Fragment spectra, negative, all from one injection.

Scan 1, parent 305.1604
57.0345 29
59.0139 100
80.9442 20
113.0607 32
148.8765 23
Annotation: Best ion formula, uncertain: C14H25O7-. RT = 884 s CE 30.
Annotated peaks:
- m/z 113.0607 C6H9O2-
- m/z 59.0139 C2H3O2-
- m/z 57.0345 C3H5O-

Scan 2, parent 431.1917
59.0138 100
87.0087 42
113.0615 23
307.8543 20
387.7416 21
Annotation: Best ion formula, uncertain: C20H31O10-. The spectrum may be mixed. RT = 884 s CE 30.
Annotated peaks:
- m/z 113.0615 C6H9O2-
- m/z 87.0087 C3H3O3-
- m/z 59.0138 C2H3O2-

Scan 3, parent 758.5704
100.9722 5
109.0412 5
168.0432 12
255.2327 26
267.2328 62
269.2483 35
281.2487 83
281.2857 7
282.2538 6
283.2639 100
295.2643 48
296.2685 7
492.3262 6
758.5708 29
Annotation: Likely the lipid PE 37:1 (C42H82NO8P, [M-H]-). RT = 884 s CE 30.
Annotated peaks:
- m/z 758.5708 precursor
- m/z 295.2643 C19H35O2-
- m/z 283.2639 C18H35O2-
- m/z 281.2857 C19H37O-
- m/z 281.2487 C18H33O2-
- m/z 269.2483 C17H33O2-
- m/z 267.2328 C17H31O2-
- m/z 255.2327 C16H31O2-
- m/z 168.0432 C4H11NO4P-

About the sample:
Species: Caenorhabditis elegans
Acquired on: Thermo Orbitrap ID-X Tribrid
Preparation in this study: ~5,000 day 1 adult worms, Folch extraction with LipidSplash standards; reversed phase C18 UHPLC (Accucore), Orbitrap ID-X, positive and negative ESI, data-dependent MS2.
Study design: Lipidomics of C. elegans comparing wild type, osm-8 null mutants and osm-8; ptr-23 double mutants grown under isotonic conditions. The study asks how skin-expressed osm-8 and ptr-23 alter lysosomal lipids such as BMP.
Sample metadata: method: negative mode lipidomics, C18; material: whole worms (day 1 adults); medium: NGM plates with OP50, 51 mM NaCl; time: day 1 adult; genotype: wild type
Project: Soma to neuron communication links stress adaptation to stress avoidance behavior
